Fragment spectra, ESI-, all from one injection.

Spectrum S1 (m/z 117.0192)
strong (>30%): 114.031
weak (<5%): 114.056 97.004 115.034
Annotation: The ion is C4H5O4-. Some main peaks are unassigned, so the spectrum may be mixed.

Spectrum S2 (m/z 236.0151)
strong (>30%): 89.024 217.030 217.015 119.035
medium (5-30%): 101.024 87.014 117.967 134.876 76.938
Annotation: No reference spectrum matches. No formula scored well.

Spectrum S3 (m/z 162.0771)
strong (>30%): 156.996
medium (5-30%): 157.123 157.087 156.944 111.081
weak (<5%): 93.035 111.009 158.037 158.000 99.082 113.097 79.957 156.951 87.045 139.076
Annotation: The ion is C6H12NO4-. Some main peaks are unassigned, so the spectrum may be mixed.

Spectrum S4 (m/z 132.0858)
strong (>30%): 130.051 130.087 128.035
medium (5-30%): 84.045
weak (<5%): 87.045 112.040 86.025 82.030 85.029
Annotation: The ion is C5H11N2O2-. The selected precursor is its M+1 isotope peak.

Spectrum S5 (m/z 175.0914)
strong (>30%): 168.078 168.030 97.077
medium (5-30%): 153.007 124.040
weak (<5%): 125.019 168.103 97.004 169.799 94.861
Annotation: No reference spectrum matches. No formula scored well. Low-mass fragments fit 97.077 C5H9N2-.

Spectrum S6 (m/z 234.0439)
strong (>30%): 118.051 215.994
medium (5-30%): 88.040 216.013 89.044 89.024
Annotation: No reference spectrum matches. No formula scored well. Low-mass fragments fit 118.051 C4H8NO3-, 89.024 C3H5O3-, 88.040 C3H6NO2-.

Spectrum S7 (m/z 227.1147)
strong (>30%): 154.062 [C6H8N3O2- (loss of C3H7NO)]
medium (5-30%): 213.015 197.992 212.020
weak (<5%): 131.083
Annotation: Likely formula C9H16N4O3 ([M-H]-, ion C9H15N4O3-).

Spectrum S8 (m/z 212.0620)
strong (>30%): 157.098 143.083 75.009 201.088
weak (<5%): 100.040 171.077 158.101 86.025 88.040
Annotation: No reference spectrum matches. No formula scored well.

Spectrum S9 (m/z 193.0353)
strong (>30%): 103.040 [C4H7O3- (loss of C2H2O4)]
weak (<5%): 123.006 142.066 185.154 185.043
Annotation: Likely formula C6H10O7 ([M-H]-, ion C6H9O7-).

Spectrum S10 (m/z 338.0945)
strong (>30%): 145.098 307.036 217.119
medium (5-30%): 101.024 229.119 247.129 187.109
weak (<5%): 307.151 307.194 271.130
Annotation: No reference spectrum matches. No formula scored well. Low-mass fragments fit 145.098 C6H13N2O2-, 101.024 C4H5O3-.

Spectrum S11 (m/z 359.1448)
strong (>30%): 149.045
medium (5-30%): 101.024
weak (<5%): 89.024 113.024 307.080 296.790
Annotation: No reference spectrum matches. Formula candidates: C15H23N2O8- (85% of fragment height). Low-mass fragments fit 101.024 C4H5O3-.

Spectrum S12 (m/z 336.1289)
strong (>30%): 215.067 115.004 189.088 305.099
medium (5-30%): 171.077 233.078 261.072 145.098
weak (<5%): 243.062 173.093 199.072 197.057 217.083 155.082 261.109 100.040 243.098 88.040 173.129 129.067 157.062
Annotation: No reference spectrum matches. No formula scored well. Low-mass fragments fit 171.077 C7H11N2O3-, 145.098 C6H13N2O2-, 115.004 C4H3O4-.

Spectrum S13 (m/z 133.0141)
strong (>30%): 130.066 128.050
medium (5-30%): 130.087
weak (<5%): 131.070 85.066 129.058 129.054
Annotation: The ion is C4H5O5-. Some main peaks are unassigned, so the spectrum may be mixed.

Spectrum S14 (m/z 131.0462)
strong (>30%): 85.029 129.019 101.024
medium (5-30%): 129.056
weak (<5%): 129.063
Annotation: Likely formula C4H8N2O3 ([M-H]-, ion C4H7N2O3-).

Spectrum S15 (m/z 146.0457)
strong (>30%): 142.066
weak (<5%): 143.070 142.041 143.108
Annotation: The ion is C5H8NO4-. Some main peaks are unassigned, so the spectrum may be mixed.

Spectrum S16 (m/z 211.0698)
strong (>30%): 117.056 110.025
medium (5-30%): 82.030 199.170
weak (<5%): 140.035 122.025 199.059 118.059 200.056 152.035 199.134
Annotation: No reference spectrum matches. No formula scored well. Low-mass fragments fit 117.056 C5H9O3-, 82.030 C4H4NO-.
